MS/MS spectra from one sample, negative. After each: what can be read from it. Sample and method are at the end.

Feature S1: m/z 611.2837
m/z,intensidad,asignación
78.959,565,O3P-
80.917,30,
82.954,46,
96.960,29,
96.969,107,H2O4P-
152.996,405,C3H6O5P-
195.139,130,C12H19O2-
241.012,294,C6H10O8P-
277.217,108,C18H29O2-
295.227,358,C18H31O3-
315.048,49,
431.219,42,
525.252,41,
611.283,999,C27H48O13P- precursor
Annotation: Probably PI 18:1, C27H49O13P, as [M-H]-. (p = 0.71). Energy setting: 27.5.

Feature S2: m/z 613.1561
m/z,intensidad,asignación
232.053,98,
264.043,91,
275.072,102,C18H11O3-
278.057,80,
279.066,216,C17H11O4-
293.082,111,C18H13O4-
294.090,126,C18H14O4-•
307.061,116,C18H11O5-
308.106,217,C19H16O4-•
309.113,244,
335.092,195,C20H15O5-
337.108,999,C20H17O5-
365.103,448,C21H17O6-
409.093,130,C22H17O8-
Annotation: Best ion formula, uncertain: C30H29O14-. (p = 0.87). Energy setting: 27.5.

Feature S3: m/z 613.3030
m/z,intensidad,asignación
116.051,83,C8H6N-
119.050,87,C8H7O-
134.061,158,C8H8NO-
146.061,81,C9H8NO-
157.135,96,C8H17N2O-
180.067,204,C9H10NO3-
187.051,155,C10H7N2O2-
189.067,94,C10H9N2O2-
247.124,60,C17H15N2-
266.118,61,
327.135,188,C18H19N2O4-
388.239,76,C25H30N3O-
455.160,70,
613.303,999,C35H41N4O6- precursor
Annotation: Best ion formula, uncertain: C35H41N4O6-. (p = 0.65). Energy setting: 27.5.

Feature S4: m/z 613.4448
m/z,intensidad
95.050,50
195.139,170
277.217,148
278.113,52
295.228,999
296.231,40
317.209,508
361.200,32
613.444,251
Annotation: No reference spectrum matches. Candidate ion formulas, none certain: C33H61N2O8- 0.10. Energy setting: 27.5.

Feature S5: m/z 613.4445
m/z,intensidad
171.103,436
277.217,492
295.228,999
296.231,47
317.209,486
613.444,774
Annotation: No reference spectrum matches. Candidate ion formulas, none certain: C33H61N2O8- 0.18. Small ions: 171.103 C9H15O3-. Energy setting: 27.5.

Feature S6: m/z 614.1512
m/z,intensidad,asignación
59.014,999,C2H3O2-
61.989,46,
71.014,194,C3H3O2-
73.029,622,C3H5O2-
83.014,105,C4H3O2-
89.024,78,C3H5O3-
101.024,534,C4H5O3-
113.025,113,C5H5O3-
143.035,46,C6H7O4-
149.045,72,C5H9O5-
161.046,195,C6H9O5-
335.058,78,
409.092,272,C22H17O8-
424.426,45,
Annotation: Best ion formula, uncertain: C29H28NO14-. (p = 0.58). Energy setting: 27.5.

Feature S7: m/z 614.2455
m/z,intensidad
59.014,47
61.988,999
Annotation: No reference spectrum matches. Candidate ion formulas, none certain: C41H32N3O3- 0.28. Energy setting: 27.5.

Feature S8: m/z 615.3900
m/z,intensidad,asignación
96.960,86,
125.097,176,C8H13O-
135.082,89,C9H11O-
163.113,136,C11H15O-
171.103,178,C9H15O3-
185.118,123,C10H17O3-
191.145,96,C13H19O-
209.118,383,C12H17O3-
245.192,251,C17H25O-
289.181,813,C18H25O3-
305.176,114,C18H25O4-
307.192,999,C18H27O4-
325.203,270,C18H29O5-
615.391,107,C36H55O8- precursor
Annotation: Best ion formula, uncertain: C36H55O8-. (p = 0.81). Energy setting: 27.5.

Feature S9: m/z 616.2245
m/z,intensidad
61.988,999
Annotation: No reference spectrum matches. Candidate ion formulas, none certain: C40H30N3O4- 0.54. Energy setting: 27.5.

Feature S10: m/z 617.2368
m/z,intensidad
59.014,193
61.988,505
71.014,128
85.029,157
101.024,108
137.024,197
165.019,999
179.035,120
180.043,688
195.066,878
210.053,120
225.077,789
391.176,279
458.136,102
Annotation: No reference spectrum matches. No confident formula. Small ions: 165.019 C8H5O4-, 137.024 C7H5O3-, 101.024 C4H5O3-, 85.029 C4H5O2-, 71.014 C3H3O2-, 59.014 C2H3O2-. Energy setting: 27.5.

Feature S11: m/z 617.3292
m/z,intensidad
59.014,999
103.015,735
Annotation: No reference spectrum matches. Candidate ion formulas, none certain: C29H49N2O12- 0.79. If C29H49N2O12-: assigned ions: 103.015 C2H3N2O3-, 59.014 C2H3O2-. Energy setting: 27.5.

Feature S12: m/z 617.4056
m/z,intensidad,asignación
111.081,82,C7H11O-
153.092,131,C9H13O2-
171.103,157,C9H15O3-
191.144,78,C13H19O-
197.118,319,C11H17O3-
209.118,99,C12H17O3-
245.191,178,C17H25O-
289.181,716,C18H25O3-
291.196,96,C18H27O3-
307.191,999,C18H27O4-
309.207,324,C18H29O4-
325.202,323,C18H29O5-
599.393,68,
617.409,91,C36H57O8- precursor
Annotation: Best ion formula, uncertain: C36H57O8-. (p = 0.77). Energy setting: 27.5.

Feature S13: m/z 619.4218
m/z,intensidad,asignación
75.008,174,C2H3O3-
81.968,194,
100.078,170,
134.037,439,C8H6O2-•
135.045,272,C8H7O2-
165.040,277,C5H9O6-
179.035,231,C9H7O4-
237.019,180,
253.953,181,
307.192,325,C18H27O4-
309.208,999,C18H29O4-
548.481,213,
607.372,190,
Annotation: Best ion formula, uncertain: C36H59O8-. (p = 0.86). Energy setting: 27.5.

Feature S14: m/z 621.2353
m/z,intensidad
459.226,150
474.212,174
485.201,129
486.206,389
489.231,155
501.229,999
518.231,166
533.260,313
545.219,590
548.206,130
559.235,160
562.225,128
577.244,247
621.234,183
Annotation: Ion C35H33N4O7-, likely [M-H]- of C35H34N4O7; structure open. Energy setting: 27.5.

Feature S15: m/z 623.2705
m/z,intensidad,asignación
59.014,999,C2H3O2-
71.014,40,C3H3O2-
Annotation: Ion C31H43O13-, likely [M-H]- of C31H44O13; structure open. (p = 0.74). Energy setting: 27.5.

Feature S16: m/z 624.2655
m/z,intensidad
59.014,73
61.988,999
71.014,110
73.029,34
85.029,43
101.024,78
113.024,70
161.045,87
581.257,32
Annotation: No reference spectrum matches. Candidate ion formulas, none certain: C30H42NO13- 0.70; C34H42NO8S- 0.11. If C30H42NO13-: fragments: 161.045 C6H9O5-, 113.024 C5H5O3-, 101.024 C4H5O3-, 85.029 C4H5O2-, 71.014 C3H3O2-, 59.014 C2H3O2-. Energy setting: 27.5.

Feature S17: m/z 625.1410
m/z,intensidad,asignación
59.014,36,
151.003,59,
199.040,32,
271.025,558,
299.020,999,
300.026,161,
301.035,355,C15H9O7-
462.082,193,C21H18O12-•
463.088,326,C21H19O12-
625.141,820,C27H29O17- precursor
Annotation: Tentatively q-Gal-glu, O=c1c(OC2OC(CO)C(O)C(O)C2O)c(-c2ccc(O)c(O)c2)oc2cc(OC3OC(CO)C(O)C(O)C3O)cc(O)c12 or a related isomer (C27H30O17, [M-H]-). (p = 0.65). Energy setting: 27.5.
Ranked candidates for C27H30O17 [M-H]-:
- q-Gal-glu, O=c1c(OC2OC(CO)C(O)C(O)C2O)c(-c2ccc(O)c(O)c2)oc2cc(OC3OC(CO)C(O)C(O)C3O)cc(O)c12 65%
- COC1OC(Oc2cc(O)c3c(=O)c(OC4OC(CO)C(O)C(O)C4O)c(-c4ccc(O)c(O)c4)oc3c2)C(O)C(O)C1O 4%
- other 31%

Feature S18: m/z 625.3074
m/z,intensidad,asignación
59.014,999,C2H3O2-
71.014,477,C3H3O2-
73.029,192,C3H5O2-
89.024,975,C3H5O3-
99.009,315,C4H3O3-
101.024,479,C4H5O3-
113.025,129,C5H5O3-
131.035,121,C5H7O4-
149.046,668,C5H9O5-
191.056,143,C7H11O6-
209.118,420,C12H17O3-
227.129,168,C12H19O4-
397.134,163,
565.289,403,C26H45O13- (loss of C2H4O2)
Annotation: Best ion formula, uncertain: C28H49O15-. (p = 0.88). Energy setting: 27.5.

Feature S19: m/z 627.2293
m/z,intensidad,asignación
59.014,837,C2H3O2-
88.988,308,C2HO4-
89.024,157,C3H5O3-
149.024,238,C8H5O3-
150.032,559,C8H6O3-•
165.056,703,C9H9O3-
179.035,121,C9H7O4-
185.118,124,C10H17O3-
194.058,131,C10H10O4-•
195.066,999,C10H11O4-
209.082,385,C11H13O4-
229.144,138,C12H21O4-
357.134,449,C20H21O6-
405.155,404,C21H25O8-
Annotation: Tentatively Citrusin B, COc1cc(C(O)C(CO)Oc2c(OC)cc(C=CCO)cc2OC)ccc1OC1OC(CO)C(O)C(O)C1O or a related isomer (C27H36O13, [M+CH3COO]-). (p = 0.52). Energy setting: 27.5.
Ranked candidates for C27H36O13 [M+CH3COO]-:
- Citrusin B, COc1cc(C(O)C(CO)Oc2c(OC)cc(C=CCO)cc2OC)ccc1OC1OC(CO)C(O)C(O)C1O 38%
- other 62%

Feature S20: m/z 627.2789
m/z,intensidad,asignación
59.014,97,C2H3O2-
71.014,53,C3H3O2-
78.959,607,O3P-
80.917,82,
96.969,141,H2O4P-
152.996,408,C3H6O5P-
197.118,75,C11H17O3-
211.133,96,C12H19O3-
241.011,317,C6H10O8P-
293.211,57,
311.223,174,C18H31O4-
315.049,56,C9H16O10P-
447.213,64,
627.278,999,C27H48O14P- precursor
Annotation: A weak lead: LPI 18:2;O2, C27H49O14P, [M-H]-. (p = 0.56). Energy setting: 27.5.

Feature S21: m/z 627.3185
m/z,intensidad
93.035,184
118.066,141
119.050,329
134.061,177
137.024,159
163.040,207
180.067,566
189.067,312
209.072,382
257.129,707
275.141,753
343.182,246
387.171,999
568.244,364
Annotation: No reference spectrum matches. Candidate ion formulas, none certain: C36H43N4O6- 0.15. Neutral losses: C3H9N to 568.244. Small ions: 118.066 C8H8N-, 93.035 C6H5O-. Energy setting: 27.5.

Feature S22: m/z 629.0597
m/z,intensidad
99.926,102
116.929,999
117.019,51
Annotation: Reads as inorganic or metal-containing ion. (p = 0.65). Energy setting: 27.5.

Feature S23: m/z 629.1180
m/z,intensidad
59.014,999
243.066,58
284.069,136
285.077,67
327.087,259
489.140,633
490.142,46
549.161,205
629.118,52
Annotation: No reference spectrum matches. No confident formula. Neutral losses: SO3 to 549.161. Small ions: 59.014 C2H3O2-. Energy setting: 27.5.

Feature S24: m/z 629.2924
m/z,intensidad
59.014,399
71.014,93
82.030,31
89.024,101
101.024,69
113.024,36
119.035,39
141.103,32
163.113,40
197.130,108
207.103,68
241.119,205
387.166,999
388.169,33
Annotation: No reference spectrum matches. Candidate ion formulas, none certain: C29H45N2O13- 0.71. If C29H45N2O13-: assigned ions: 387.166 C18H27O9-, 241.119 C11H17N2O4-, 207.103 C12H15O3-, 197.130 C10H17N2O2-, 163.113 C11H15O-, 101.024 C4H5O3-, 89.024 C3H5O3-, 71.014 C3H3O2-, 59.014 C2H3O2-. Energy setting: 27.5.

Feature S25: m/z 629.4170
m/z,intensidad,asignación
61.988,999,
130.087,51,C6H12NO2-
566.421,73,
Annotation: Best ion formula, uncertain: C36H57N2O7-. (p = 0.52). Energy setting: 27.5.

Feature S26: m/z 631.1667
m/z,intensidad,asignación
59.014,999,C2H3O2-
275.072,119,C18H11O3-
278.058,66,
279.066,194,C17H11O4-
293.082,112,C18H13O4-
294.090,167,C18H14O4-•
307.062,103,C18H11O5-
308.105,282,C19H16O4-•
309.113,231,C19H17O4-
321.077,82,C19H13O5-
335.092,222,
337.108,764,C20H17O5-
365.103,745,C21H17O6-
409.093,785,C22H17O8-
Annotation: Best ion formula, uncertain: C30H31O15-. (p = 0.83). Energy setting: 27.5.

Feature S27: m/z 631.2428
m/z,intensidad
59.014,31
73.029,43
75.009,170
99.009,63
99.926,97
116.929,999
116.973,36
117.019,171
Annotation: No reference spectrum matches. No confident formula. Small ions: 117.019 C4H5O4-, 99.009 C4H3O3-, 75.009 C2H3O3-. Energy setting: 27.5.

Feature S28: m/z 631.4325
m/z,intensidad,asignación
61.988,999,
130.087,156,C6H12NO2-
568.436,138,
Annotation: Best ion formula, uncertain: C36H59N2O7-. (p = 0.89). Energy setting: 27.5.

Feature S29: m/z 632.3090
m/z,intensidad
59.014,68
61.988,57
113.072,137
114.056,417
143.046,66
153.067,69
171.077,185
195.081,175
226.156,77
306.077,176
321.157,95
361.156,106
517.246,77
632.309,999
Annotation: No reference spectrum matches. Candidate ion formulas, none certain: C34H42N5O7- 0.10. Small ions: 171.077 C7H11N2O3-, 153.067 C7H9N2O2-, 114.056 C5H8NO2-, 113.072 C5H9N2O-, 59.014 C2H3O2-. Energy setting: 27.5.

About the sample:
Study organism: Rostellularia procumbens
Mass spectrometer: Q Exactive
Dataset: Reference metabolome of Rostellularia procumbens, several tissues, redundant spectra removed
